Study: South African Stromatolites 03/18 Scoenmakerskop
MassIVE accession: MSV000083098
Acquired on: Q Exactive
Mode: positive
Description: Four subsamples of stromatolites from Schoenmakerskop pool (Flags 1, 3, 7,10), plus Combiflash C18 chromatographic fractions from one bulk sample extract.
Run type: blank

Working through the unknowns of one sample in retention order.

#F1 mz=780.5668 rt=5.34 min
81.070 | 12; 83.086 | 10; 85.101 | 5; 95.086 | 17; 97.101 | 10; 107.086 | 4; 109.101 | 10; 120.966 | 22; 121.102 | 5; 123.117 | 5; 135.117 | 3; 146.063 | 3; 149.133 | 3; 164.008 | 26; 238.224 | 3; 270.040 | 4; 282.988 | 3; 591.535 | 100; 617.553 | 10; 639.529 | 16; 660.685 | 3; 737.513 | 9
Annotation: No formula scored well. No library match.

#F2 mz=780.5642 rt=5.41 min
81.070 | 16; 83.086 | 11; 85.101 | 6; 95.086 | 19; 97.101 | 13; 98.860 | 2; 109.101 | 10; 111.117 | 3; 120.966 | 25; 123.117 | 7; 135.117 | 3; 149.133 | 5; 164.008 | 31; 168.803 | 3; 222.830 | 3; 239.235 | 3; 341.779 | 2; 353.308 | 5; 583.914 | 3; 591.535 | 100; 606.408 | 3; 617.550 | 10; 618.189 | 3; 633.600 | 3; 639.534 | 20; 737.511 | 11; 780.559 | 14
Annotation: No formula scored well. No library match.

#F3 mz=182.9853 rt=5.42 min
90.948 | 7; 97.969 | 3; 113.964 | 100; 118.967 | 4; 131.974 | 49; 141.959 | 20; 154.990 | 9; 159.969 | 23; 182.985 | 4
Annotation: Likely inorganic or metal-containing ion.

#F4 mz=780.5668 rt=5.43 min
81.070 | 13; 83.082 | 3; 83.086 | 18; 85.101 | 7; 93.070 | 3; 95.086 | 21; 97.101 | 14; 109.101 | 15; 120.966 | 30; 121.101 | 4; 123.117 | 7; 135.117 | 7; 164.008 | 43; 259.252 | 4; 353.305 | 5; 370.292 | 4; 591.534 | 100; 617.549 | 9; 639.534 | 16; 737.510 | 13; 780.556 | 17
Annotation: No formula scored well. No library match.

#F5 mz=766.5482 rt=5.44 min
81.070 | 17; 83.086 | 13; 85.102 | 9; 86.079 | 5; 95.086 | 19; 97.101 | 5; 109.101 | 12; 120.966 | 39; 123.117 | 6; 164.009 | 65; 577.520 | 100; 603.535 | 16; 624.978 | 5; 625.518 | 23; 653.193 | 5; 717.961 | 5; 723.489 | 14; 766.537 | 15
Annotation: No formula scored well. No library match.

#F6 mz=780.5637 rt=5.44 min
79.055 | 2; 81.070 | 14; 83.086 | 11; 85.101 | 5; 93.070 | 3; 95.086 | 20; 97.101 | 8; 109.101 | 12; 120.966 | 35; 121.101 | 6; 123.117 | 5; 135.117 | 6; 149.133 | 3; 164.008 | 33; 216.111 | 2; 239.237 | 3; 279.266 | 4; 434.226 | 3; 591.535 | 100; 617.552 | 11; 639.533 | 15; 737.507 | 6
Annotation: No formula scored well. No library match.

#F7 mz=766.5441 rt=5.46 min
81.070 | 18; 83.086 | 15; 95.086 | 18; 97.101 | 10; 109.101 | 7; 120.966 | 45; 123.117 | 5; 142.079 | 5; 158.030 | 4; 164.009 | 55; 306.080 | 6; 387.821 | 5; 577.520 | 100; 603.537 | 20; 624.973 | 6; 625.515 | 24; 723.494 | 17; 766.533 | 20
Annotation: No formula scored well. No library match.

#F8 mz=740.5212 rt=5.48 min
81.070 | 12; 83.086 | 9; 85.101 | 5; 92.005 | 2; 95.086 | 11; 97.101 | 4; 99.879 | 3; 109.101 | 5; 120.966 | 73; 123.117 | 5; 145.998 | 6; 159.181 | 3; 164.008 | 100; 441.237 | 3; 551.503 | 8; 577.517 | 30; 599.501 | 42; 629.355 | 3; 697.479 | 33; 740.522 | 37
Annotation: Losses from the precursor: C2H8NO4P to 599.501. Main product ions: 599.501 C37H68NaO4+, 164.008 C2H8NNaO4P+. Likely formula C39H76NO8P ([M+Na]+, ion C39H76NNaO8P+). Class: Glycerophospholipids.

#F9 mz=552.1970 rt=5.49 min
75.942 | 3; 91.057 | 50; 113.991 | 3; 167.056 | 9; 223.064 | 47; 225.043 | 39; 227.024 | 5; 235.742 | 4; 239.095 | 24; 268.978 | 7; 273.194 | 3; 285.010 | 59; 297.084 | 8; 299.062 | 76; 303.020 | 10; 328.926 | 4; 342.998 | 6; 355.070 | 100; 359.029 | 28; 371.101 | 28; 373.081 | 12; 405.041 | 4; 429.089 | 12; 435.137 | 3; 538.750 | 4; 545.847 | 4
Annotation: Likely siloxane background ion.

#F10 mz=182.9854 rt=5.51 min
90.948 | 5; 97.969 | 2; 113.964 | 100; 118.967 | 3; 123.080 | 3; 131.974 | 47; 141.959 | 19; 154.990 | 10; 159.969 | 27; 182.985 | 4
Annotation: Likely inorganic or metal-containing ion.

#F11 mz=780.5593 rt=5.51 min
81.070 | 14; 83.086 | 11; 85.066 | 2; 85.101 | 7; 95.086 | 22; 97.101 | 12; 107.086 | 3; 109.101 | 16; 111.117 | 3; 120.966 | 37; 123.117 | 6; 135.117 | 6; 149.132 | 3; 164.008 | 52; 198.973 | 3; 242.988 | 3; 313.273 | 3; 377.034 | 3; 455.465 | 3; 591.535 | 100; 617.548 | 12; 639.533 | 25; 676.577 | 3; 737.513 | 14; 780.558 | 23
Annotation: No formula scored well. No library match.

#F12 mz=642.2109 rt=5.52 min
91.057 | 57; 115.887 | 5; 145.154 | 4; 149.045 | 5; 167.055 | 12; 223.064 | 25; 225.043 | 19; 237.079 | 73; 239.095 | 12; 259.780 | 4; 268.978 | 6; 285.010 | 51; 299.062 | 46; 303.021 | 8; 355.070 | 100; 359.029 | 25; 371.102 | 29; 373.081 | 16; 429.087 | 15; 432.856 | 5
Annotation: Likely siloxane background ion.

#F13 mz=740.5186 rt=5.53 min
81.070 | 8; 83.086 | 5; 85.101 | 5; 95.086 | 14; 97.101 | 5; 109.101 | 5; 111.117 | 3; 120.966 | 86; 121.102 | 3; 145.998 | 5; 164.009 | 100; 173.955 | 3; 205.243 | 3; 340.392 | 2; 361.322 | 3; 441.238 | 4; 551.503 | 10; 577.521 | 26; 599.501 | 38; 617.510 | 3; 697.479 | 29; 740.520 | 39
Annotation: Losses from the precursor: C2H8NO4P to 599.501. Fragment formulas: 697.479 C37H71NaO8P+, 599.501 C37H68NaO4+, 577.521 C37H69O4+, 164.009 C2H8NNaO4P+, 95.086 C7H11+, 81.070 C6H9+. Likely formula C39H76NO8P ([M+Na]+, ion C39H76NNaO8P+). Class: Glycerophospholipids.

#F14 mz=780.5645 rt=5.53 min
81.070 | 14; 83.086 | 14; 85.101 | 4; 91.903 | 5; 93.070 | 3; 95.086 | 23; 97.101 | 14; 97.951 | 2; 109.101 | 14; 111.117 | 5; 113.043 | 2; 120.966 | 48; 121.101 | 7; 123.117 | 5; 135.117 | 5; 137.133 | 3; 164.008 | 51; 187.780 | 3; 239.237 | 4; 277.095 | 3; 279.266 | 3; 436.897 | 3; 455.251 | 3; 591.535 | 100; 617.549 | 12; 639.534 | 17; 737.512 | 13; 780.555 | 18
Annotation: No formula scored well. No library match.

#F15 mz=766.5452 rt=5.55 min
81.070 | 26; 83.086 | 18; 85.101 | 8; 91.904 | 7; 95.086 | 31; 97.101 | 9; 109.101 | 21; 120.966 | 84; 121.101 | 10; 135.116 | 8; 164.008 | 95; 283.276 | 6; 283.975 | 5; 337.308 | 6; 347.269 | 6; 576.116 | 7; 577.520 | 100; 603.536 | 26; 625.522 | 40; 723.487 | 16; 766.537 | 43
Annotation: No formula scored well. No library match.
